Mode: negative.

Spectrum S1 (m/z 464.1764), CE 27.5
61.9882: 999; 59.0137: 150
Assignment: Fragments with one fitting formula: 59.0137 C2H3O2-. Formula candidates: C19H30NO12- 0.46.

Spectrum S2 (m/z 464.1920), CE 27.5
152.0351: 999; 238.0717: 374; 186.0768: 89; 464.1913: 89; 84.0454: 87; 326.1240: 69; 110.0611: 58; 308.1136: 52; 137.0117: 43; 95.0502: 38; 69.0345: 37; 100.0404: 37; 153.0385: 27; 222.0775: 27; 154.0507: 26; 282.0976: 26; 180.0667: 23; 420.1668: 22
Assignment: Fragments with one fitting formula: 110.0611 C6H8NO-, 84.0454 C4H6NO-.

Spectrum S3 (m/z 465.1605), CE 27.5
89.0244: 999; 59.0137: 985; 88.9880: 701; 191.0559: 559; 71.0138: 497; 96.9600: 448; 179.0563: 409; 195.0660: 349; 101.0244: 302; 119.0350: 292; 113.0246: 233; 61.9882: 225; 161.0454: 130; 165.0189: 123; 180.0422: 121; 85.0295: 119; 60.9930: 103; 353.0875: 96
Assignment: Fragments with one fitting formula: 113.0246 C5H5O3-, 101.0244 C4H5O3-, 89.0244 C3H5O3-, 85.0295 C4H5O2-, 71.0138 C3H3O2-, 59.0137 C2H3O2-. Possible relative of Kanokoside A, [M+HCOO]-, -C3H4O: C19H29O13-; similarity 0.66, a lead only.

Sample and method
Source given for the study: Osmanthus fragrans
Mass spectrometer: Q Exactive
Study: Reference metabolome of Osmanthus fragrans, several tissues, redundant spectra removed
